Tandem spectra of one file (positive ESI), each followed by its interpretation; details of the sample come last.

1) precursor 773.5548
175.1319 100 C9H19O3+
117.0920 86 C6H13O2+
233.1759 52 C12H25O4+
773.5609 51 precursor
234.1788 49
292.2234 28
367.2575 27
291.2164 24 C15H31O5+
331.1764 22 C16H27O7+
483.3541 22 C24H51O9+
402.1987 21
633.1711 21
115.0747 20 C6H11O2+
349.2575 20 C18H37O6+
407.2996 20
159.1454 19
173.1712 19
357.1665 19
500.1393 19
451.1677 18
672.4218 18
341.3501 18
552.3821 18
582.4357 18
273.2114 17
367.1067 17
755.0002 17
137.0907 16
183.1165 16 C14H15+
314.1891 16
439.2428 16
465.3464 16 C24H49O8+
469.3589 16
505.2293 16
283.1724 16
350.2654 16
Annotation: [M+H]+ of C39H80O14; best candidate, uncertain: CC(O)COC(C)COC(C)COC(C)COC(C)COC(C)COC(C)COC(C)COC(C)COC(C)COC(C)COC(C)COC(C)CO. This scan alone may not settle the call. RT = 5.9 min.
Candidates for C39H80O14 [M+H]+, with the chance of each: 0.56 CC(O)COC(C)COC(C)COC(C)COC(C)COC(C)COC(C)COC(C)COC(C)COC(C)COC(C)COC(C)COC(C)CO; 0.44 other

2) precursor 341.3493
341.3527 100 precursor
296.2951 64 C19H38NO+ (loss of C2H7N)
163.0746 38
297.2997 29
105.0339 10
240.2287 7
164.0819 6
324.3266 3 C21H42NO+ (loss of NH3)
296.3315 3 C20H42N+ (loss of CH3NO)
109.1000 3 C8H13+
330.3907 3
298.3011 3
139.1104 3 C9H15O+
321.1782 3
227.8879 3
318.9265 2
339.1940 2
95.0834 2
296.2319 2
165.1656 2
Annotation: Likely N-[3-(dimethylamino)propyl]hexadecanamide, CCCCCCCCCCCCCCCC(=O)NCCCN(C)C or a close isomer (C21H44N2O, [M+H]+). RT = 5.9 min.
Candidates for C21H44N2O [M+H]+, with the chance of each: 0.73 N-[3-(dimethylamino)propyl]hexadecanamide, CCCCCCCCCCCCCCCC(=O)NCCCN(C)C; 0.27 other

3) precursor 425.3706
322.3094 100 C21H40NO+ (loss of C4H9NO2)
323.3157 20
425.3685 17
180.0974 7
296.1358 6
322.2598 6
337.1832 6
298.1543 6
260.1614 6
324.3184 6
163.1040 5
402.2108 5
173.1293 5 C8H17N2O2+
125.0957 5 C8H13O+
381.2476 5
382.2359 5
389.0760 5
405.9939 5
159.0726 4
311.0307 4
322.3640 4
366.2716 4
251.1631 4
263.1702 4
359.2357 4
325.1841 3
409.3030 3
308.9550 3
229.0738 3
265.9397 3
303.9801 3
Annotation: Ion C25H49N2O3+, likely [M+H]+ of C25H48N2O3; structure open. This scan alone may not settle the call. RT = 6.0 min.
Candidates, with the chance of each: 0.32 CCCCCCCCC=CCCCCCCCC(=O)NCCC[N+](C)(C)CC(=O)[O-] as [M+H]+; 0.11 CCCCCCCCC=CCCCCCCCC(=O)NCCC[N+](C)(C)CC(=O)O as [M]+; 0.57 other

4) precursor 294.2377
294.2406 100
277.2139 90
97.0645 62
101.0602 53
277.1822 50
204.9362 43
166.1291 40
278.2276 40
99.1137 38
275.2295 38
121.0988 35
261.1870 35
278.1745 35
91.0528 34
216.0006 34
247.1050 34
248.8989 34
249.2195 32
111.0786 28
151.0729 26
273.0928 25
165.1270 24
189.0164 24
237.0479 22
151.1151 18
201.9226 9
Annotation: Tentative composition C16H33NNaO2+. This ion alone may not settle the call. RT = 6.1 min

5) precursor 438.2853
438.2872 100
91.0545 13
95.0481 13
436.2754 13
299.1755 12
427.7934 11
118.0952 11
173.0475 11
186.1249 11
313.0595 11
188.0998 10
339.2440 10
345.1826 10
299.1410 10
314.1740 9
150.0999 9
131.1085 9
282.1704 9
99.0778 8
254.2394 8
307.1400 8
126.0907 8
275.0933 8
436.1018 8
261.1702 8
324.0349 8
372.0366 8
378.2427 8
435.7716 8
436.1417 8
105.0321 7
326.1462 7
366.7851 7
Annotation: Tentative composition C24H40NO6+. RT = 6.1 min

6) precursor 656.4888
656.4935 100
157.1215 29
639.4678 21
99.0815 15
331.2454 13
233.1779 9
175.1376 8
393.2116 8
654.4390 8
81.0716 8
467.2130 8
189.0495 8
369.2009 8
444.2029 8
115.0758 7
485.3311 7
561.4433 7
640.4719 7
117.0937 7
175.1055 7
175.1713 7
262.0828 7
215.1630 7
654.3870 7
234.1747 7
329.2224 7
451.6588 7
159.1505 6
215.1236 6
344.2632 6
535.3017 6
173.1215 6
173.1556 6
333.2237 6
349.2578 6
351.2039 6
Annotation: Neutral losses: NH3 to 639.4678. Low-mass fragments fit 173.1556 C10H21O2+, 81.0716 C6H9+. Formula: undetermined. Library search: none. RT = 6.2 min

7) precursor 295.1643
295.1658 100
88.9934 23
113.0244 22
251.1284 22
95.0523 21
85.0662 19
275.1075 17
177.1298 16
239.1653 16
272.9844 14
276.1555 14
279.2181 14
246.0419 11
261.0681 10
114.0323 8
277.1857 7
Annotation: Tentative composition C18H24NaO2+. This ion alone may not settle the call. Some main peaks are unassigned, so the spectrum may be mixed. RT = 6.2 min

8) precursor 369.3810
369.3847 100 precursor
324.3255 79 C21H42NO+ (loss of C2H7N)
325.3296 21
295.1871 5
268.2627 5 C17H34NO+ (loss of C6H15N)
326.3306 5
348.1611 3
272.1491 3
325.2917 3
367.2631 3
269.1841 3
319.1468 3
265.1663 3
268.2344 3
309.2000 2
Annotation: Ion C23H49N2O+, likely [M+H]+ of C23H48N2O; structure open. This scan alone may not settle the call. RT = 6.4 min.
Candidates for C23H48N2O [M+H]+, with the chance of each: 0.47 Stearamidopropyl dimethylamine, CCCCCCCCCCCCCCCCCC(=O)NCCCN(C)C; 0.06 N-[3-(dimethylamino)propyl]-16-methylheptadecanamide, CC(C)CCCCCCCCCCCCCCC(=O)NCCCN(C)C; 0.47 other

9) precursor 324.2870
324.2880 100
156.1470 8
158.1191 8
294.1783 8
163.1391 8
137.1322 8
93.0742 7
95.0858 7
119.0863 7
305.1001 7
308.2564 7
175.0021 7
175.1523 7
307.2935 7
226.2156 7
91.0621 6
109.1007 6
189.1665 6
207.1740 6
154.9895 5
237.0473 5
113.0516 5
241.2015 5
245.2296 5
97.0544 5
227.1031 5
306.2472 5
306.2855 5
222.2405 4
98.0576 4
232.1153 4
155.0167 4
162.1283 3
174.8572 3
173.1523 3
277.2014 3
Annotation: Tentative composition C20H38NO2+. This scan alone may not settle the call. RT = 6.5 min

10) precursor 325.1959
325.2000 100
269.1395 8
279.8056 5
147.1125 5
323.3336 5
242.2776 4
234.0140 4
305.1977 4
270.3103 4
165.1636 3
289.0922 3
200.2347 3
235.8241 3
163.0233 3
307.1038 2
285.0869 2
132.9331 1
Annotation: Ion formula C16H30NaO5+; adduct and structure open. This ion alone may not settle the call. RT = 6.7 min

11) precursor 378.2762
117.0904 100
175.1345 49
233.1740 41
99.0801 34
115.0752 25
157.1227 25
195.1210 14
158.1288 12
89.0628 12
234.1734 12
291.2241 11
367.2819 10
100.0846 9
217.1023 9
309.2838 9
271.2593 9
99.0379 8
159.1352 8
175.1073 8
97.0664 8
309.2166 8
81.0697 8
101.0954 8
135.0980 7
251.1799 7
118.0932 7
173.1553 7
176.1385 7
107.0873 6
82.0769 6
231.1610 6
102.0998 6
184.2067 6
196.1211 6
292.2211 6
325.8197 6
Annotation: Low-mass fragments fit 107.0873 C8H11+, 97.0664 C6H9O+. Tentative formulas, best first: C21H36N3O3+, score 0.08. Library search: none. RT = 6.8 min

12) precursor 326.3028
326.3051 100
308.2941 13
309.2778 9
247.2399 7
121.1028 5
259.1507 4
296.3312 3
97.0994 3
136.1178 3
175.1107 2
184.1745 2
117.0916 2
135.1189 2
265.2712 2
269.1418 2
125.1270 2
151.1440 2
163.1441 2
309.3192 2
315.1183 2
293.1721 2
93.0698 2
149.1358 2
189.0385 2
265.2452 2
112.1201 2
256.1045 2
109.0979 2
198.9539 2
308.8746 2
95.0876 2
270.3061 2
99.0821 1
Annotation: Tentatively the lipid NAE 18:1 (C20H39NO2, [M+H]+). RT = 6.9 min

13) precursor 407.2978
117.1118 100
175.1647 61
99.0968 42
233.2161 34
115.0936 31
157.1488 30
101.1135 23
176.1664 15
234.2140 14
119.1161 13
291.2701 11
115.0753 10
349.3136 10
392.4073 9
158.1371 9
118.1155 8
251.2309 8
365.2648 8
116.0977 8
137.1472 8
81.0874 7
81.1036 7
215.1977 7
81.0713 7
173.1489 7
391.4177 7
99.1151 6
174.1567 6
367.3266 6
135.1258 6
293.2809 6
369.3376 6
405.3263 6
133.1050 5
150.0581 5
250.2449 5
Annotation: Tentative composition C21H43O7+. This scan alone may not settle the call. Some main peaks are unassigned, so the spectrum may be mixed. RT = 7.1 min

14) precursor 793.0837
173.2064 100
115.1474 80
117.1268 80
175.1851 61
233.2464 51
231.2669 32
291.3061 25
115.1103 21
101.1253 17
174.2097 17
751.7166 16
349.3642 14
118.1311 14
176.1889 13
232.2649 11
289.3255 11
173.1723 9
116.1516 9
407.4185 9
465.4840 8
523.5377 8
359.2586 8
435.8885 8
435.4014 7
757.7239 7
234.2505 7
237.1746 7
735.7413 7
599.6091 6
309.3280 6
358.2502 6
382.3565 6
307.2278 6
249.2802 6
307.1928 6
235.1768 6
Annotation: Low-mass fragments fit 117.1268 C7H17O+, 115.1474 C8H19+. Formula: undetermined. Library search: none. RT = 7.1 min

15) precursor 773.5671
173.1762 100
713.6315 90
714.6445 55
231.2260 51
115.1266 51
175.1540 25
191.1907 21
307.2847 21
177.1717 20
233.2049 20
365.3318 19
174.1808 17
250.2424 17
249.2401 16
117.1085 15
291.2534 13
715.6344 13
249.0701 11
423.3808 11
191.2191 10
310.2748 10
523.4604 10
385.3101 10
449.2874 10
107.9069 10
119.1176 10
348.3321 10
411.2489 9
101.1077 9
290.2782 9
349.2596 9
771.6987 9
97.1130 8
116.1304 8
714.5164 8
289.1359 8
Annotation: Low-mass fragments fit 173.1762 C8H21N4+, 119.1176 C5H15N2O+, 101.1077 C5H13N2+. Formula: undetermined. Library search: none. RT = 7.1 min

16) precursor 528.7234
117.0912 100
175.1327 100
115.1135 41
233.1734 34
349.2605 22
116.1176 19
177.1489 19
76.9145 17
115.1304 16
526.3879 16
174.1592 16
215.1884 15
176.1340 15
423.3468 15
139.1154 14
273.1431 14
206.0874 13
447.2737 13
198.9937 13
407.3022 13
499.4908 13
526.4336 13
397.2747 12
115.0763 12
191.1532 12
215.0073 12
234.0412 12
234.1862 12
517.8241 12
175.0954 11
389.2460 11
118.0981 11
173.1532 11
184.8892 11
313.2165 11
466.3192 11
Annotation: Low-mass fragments fit 174.1592 C8H20N3O+, 118.0981 C4H12N3O+, 115.1135 C7H15O+. Formula: undetermined. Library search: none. RT = 7.2 min

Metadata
Species: Homo sapiens
Mass spectrometer: maXis
Sample metadata: method: reverse phase C18, positive ESI, Maxis Impact II; material: skin swab, armpit; clinical group: healthy; time: Week 4
Dataset: Lululemon clothes study
